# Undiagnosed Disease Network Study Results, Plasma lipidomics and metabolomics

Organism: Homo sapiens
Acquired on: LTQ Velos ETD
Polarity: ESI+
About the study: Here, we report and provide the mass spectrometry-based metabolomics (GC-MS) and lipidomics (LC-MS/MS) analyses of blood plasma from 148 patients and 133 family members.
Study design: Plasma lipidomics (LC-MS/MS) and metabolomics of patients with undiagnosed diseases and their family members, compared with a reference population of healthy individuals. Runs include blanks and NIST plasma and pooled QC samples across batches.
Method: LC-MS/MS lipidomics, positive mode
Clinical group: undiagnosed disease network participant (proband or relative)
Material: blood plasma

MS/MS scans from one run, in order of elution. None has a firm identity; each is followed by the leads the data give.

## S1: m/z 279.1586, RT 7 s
+++ [above 20% of base peak]: [149.0231 [C8H5O3+] 220.9705]
++ [5-20%]: [158.9026 196.9262 260.8479 267.1758 273.0336]
+ [below 5%]: [134.1035 164.8646 181.0224]
Annotation: C16H23O4+; most likely C16H22O4 as [M+H]+. No structure assigned. A better scan would help confirm this.
Ranked candidates for C16H22O4 [M+H]+: Dibutyl phthalate, CCCCOC(=O)c1ccccc1C(=O)OCCCC 0.30; Diisobutyl phthalate, CC(C)COC(=O)c1ccccc1C(=O)OCC(C)C 0.07; MEHP, CCCCC(CC)COC(=O)c1ccccc1C(=O)O 0.04; Octyl hydrogen phthalate, CCCCCCCCOC(=O)c1ccccc1C(=O)O 0.04; none of these 0.55

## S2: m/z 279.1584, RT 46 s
+++ [above 20% of base peak]: [149.0231 [C8H5O3+] 220.9704]
++ [5-20%]: [158.9039 196.9264]
+ [below 5%]: [137.0378 148.8895 159.0967 162.9275 220.8893 239.9177]
Annotation: C16H23O4+; most likely C16H22O4 as [M+H]+. No structure assigned. Likely class: Benzene and substituted derivatives. A better scan would help confirm this.
Ranked candidates for C16H22O4 [M+H]+: Dibutyl phthalate, CCCCOC(=O)c1ccccc1C(=O)OCCCC 0.30; Diisobutyl phthalate, CC(C)COC(=O)c1ccccc1C(=O)OCC(C)C 0.07; MEHP, CCCCC(CC)COC(=O)c1ccccc1C(=O)O 0.04; Octyl hydrogen phthalate, CCCCCCCCOC(=O)c1ccccc1C(=O)O 0.04; none of these 0.55

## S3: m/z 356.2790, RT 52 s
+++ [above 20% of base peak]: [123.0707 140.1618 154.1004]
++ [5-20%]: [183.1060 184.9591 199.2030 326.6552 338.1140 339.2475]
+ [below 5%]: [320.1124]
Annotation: Ion formula probably C20H38NO4+. A better scan would help confirm this. Much of the strong signal is not assigned to this ion.

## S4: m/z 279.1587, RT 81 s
+++ [above 20% of base peak]: [149.0232 [C8H5O3+] 220.9703]
++ [5-20%]: [158.9037 196.9269]
+ [below 5%]: [129.8733 138.9444 220.8877 234.9171 260.8490 261.2214]
Annotation: C16H23O4+; most likely C16H22O4 as [M+H]+. No structure assigned. Likely class: Benzene and substituted derivatives. A better scan would help confirm this.
Ranked candidates for C16H22O4 [M+H]+: Dibutyl phthalate, CCCCOC(=O)c1ccccc1C(=O)OCCCC 0.30; Diisobutyl phthalate, CC(C)COC(=O)c1ccccc1C(=O)OCC(C)C 0.10; MEHP, CCCCC(CC)COC(=O)c1ccccc1C(=O)O 0.07; Octyl hydrogen phthalate, CCCCCCCCOC(=O)c1ccccc1C(=O)O 0.05; none of these 0.48

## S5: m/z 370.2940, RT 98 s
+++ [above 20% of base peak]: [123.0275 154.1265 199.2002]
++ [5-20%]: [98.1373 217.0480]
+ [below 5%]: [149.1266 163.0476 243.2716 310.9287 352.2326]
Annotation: Ion formula probably C21H40NO4+. A better scan would help confirm this. Much of the strong signal is not assigned to this ion.

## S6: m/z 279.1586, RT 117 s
+++ [above 20% of base peak]: [149.0232 [C8H5O3+] 220.9708]
++ [5-20%]: [158.9028 196.9253 218.9342]
+ [below 5%]: [162.9290 165.0804 220.8879 239.0615]
Annotation: C16H23O4+; most likely C16H22O4 as [M+H]+. No structure assigned. Likely class: Benzene and substituted derivatives.
Ranked candidates for C16H22O4 [M+H]+: Dibutyl phthalate, CCCCOC(=O)c1ccccc1C(=O)OCCCC 0.30; Diisobutyl phthalate, CC(C)COC(=O)c1ccccc1C(=O)OCC(C)C 0.11; MEHP, CCCCC(CC)COC(=O)c1ccccc1C(=O)O 0.08; Octyl hydrogen phthalate, CCCCCCCCOC(=O)c1ccccc1C(=O)O 0.05; none of these 0.46

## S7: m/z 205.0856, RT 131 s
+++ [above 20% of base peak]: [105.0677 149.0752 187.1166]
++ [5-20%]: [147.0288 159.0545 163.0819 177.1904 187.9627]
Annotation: Ion formula probably C12H13O3+. A better scan would help confirm this. Much of the strong signal is not assigned to this ion.

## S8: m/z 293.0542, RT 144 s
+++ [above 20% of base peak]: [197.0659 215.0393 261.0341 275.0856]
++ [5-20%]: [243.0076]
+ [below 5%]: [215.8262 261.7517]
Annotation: Likely inorganic or metal-containing ion. A better scan would help confirm this.

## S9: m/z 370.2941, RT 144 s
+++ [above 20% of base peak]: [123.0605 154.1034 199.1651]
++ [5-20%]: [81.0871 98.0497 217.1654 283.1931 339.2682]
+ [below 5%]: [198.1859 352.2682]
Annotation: Ion formula probably C21H40NO4+. A better scan would help confirm this. Much of the strong signal is not assigned to this ion.

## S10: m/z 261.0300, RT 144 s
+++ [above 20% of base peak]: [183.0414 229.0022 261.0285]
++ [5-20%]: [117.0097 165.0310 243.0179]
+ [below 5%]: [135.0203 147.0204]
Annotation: Likely metal adduct ion.

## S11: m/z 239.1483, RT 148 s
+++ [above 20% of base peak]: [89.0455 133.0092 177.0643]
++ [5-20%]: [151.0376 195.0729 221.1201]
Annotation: Composition C10H23O6+; not identified further. A better scan would help confirm this. Much of the strong signal is not assigned to this ion.

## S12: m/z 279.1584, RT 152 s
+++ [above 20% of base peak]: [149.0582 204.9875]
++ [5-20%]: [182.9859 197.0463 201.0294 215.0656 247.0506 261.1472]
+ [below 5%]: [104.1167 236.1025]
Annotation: Composition C16H23O4+; not identified further. A better scan would help confirm this. Much of the strong signal is not assigned to this ion.

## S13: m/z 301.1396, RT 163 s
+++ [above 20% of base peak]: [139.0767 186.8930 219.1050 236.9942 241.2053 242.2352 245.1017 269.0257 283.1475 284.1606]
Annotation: Composition C16H22NaO4+; not identified further. This ion alone may not settle the call. Much of the strong signal is not assigned to this ion.

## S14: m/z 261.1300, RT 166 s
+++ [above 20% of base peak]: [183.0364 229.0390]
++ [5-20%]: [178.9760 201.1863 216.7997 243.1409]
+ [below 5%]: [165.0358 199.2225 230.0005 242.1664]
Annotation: Ion formula probably C10H22NaO6+. This ion alone may not settle the call. Much of the strong signal is not assigned to this ion.

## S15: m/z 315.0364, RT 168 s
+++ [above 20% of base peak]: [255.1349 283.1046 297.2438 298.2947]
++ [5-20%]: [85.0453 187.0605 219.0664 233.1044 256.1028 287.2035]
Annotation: Likely inorganic or metal-containing ion. A better scan would help confirm this.

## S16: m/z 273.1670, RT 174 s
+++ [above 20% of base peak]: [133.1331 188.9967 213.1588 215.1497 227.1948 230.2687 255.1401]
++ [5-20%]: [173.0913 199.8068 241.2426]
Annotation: Fragments with one fitting formula: 133.1331 C6H17N2O+. Formula: undetermined. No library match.

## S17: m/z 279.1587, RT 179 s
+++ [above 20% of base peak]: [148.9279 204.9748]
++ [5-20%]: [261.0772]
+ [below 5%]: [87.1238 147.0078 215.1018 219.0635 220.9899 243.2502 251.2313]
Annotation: Ion formula probably C16H23O4+. A better scan would help confirm this. Much of the strong signal is not assigned to this ion.

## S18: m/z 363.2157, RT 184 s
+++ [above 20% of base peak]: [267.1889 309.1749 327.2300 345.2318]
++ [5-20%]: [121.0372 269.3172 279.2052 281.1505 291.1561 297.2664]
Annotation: Composition C21H31O5+; not identified further. A better scan would help confirm this. Much of the strong signal is not assigned to this ion.

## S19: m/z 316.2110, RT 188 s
+++ [above 20% of base peak]: [216.1230 [C10H18NO4+] 316.2116 [C16H30NO5+ precursor]]
++ [5-20%]: [176.0918 [C7H14NO4+]]
+ [below 5%]: [102.0912 [C5H12NO+] 123.1167 [C9H15+] 159.0652 [C7H11O4+] 184.1694 256.1625 257.1761 260.1492 [C12H22NO5+]]
Annotation: [M+H]+ of C16H29NO5; best candidate, uncertain: COC(=O)CCC(=O)OCCN1C(C)(C)CC(O)CC1(C)C.
Ranked candidates for C16H29NO5 [M+H]+: COC(=O)CCC(=O)OCCN1C(C)(C)CC(O)CC1(C)C 0.64; C=C(CC(=O)OC)OOCCN1C(C)(C)CC(O)CC1(C)C 0.06; COC(=O)CCC(=O)OCCN1C(C)(C)CCC(O)C1(C)C 0.03; none of these 0.27

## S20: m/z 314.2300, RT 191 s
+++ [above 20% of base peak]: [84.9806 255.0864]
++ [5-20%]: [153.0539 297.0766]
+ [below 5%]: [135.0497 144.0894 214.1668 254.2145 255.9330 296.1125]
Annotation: Ion formula probably C17H32NO4+. A better scan would help confirm this. Much of the strong signal is not assigned to this ion.

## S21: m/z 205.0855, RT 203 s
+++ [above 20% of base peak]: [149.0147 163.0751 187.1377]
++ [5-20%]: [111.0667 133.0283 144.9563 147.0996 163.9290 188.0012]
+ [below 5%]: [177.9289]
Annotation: Ion formula probably C12H13O3+. A better scan would help confirm this. Much of the strong signal is not assigned to this ion.

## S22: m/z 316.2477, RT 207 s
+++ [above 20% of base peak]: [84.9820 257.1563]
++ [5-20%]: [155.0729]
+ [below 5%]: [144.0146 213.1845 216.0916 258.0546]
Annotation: Composition C17H34NO4+; not identified further. A better scan would help confirm this. Much of the strong signal is not assigned to this ion.

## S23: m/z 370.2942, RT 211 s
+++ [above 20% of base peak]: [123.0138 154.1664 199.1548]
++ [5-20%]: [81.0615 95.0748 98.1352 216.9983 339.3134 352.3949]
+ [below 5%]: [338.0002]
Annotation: Ion formula probably C21H40NO4+. A better scan would help confirm this. Much of the strong signal is not assigned to this ion.

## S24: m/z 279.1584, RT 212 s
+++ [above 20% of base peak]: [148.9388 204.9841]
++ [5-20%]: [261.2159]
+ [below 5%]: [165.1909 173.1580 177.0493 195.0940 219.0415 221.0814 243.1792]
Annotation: Composition C16H23O4+; not identified further. A better scan would help confirm this. Much of the strong signal is not assigned to this ion.

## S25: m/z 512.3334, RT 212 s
+++ [above 20% of base peak]: [104.1068 [C5H14NO+] 184.0732 [C5H15NO4P+] 512.3346 [C24H51NO8P+ precursor]]
++ [5-20%]: [494.3236 [C24H49NO7P+]]
+ [below 5%]: [258.1101 311.2579]
Annotation: A weak lead: LPC 16:0;O, C24H50NO8P, [M+H]+.

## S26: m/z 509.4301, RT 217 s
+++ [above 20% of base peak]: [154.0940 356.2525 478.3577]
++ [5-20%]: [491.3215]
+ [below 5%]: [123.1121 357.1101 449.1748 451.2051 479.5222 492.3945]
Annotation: Ion formula probably C30H57N2O4+. A better scan would help confirm this. Much of the strong signal is not assigned to this ion.

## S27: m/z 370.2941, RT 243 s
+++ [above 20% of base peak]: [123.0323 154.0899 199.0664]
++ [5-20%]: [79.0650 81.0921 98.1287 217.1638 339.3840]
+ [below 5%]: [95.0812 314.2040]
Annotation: Ion formula probably C21H40NO4+. A better scan would help confirm this.

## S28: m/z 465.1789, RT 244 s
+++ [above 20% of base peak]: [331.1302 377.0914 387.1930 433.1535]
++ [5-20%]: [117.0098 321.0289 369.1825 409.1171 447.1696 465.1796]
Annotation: Neutral losses: CH4O to 433.1535, C4H8 to 409.1171. Candidate ion formulas, none certain: C20H35O8P2+ 0.49. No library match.

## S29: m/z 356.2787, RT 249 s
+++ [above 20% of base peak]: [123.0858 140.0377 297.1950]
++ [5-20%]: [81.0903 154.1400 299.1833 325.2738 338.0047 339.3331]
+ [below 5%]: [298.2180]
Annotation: Ion formula probably C20H38NO4+. A better scan would help confirm this. Much of the strong signal is not assigned to this ion.

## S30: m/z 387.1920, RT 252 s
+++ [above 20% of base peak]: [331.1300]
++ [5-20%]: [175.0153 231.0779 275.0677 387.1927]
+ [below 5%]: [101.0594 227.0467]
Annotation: Neutral losses: C4H8 to 331.1300. Candidate ion formulas, none certain: C19H32O6P+ 0.36. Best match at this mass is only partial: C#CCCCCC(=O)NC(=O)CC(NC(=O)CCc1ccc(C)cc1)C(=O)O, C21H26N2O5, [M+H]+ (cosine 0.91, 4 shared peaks).

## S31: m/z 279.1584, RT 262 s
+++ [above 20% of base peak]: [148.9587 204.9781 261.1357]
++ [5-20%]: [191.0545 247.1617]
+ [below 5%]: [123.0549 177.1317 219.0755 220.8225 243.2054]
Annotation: Ion formula probably C16H23O4+. A better scan would help confirm this. Much of the strong signal is not assigned to this ion.

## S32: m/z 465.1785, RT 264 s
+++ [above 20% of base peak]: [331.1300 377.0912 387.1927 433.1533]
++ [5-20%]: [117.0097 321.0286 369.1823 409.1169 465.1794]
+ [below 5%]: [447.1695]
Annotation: Neutral losses: CH4O to 433.1533, C4H8 to 409.1169. Candidate ion formulas, none certain: C20H35O8P2+ 0.58. If right, neutral C20H34O8P2, [M+H]+. Under C20H35O8P2+: fragments: 447.1695 C20H33O7P2+, 433.1533 C19H31O7P2+, 409.1169 C16H27O8P2+, 377.0912 C15H23O7P2+, 369.1823 C19H30O5P+, 321.0286 C11H15O7P2+. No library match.

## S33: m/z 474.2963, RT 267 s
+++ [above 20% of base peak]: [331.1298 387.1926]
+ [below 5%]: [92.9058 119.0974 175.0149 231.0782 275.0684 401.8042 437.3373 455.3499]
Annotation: Candidate ion formulas, none certain: C24H45NO6P+ 0.68. If right, neutral C24H44NO6P, [M+H]+. Under C24H45NO6P+: peaks explained: 387.1926 C19H32O6P+, 331.1298 C15H24O6P+. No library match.

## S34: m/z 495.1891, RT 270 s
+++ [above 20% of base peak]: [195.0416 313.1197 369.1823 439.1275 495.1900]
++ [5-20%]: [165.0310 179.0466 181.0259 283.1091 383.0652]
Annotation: Neutral losses: C4H8 to 439.1275. Candidate ion formulas, none certain: C21H37O9P2+ 0.56. If right, neutral C21H36O9P2, [M+H]+. Under C21H37O9P2+: assigned ions: 439.1275 C17H29O9P2+, 383.0652 C13H21O9P2+, 369.1823 C19H30O5P+, 313.1197 C15H22O5P+, 283.1091 C14H20O4P+, 195.0416 C6H12O5P+, 181.0259 C5H10O5P+, 179.0466 C6H12O4P+, 165.0310 C5H10O4P+. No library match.
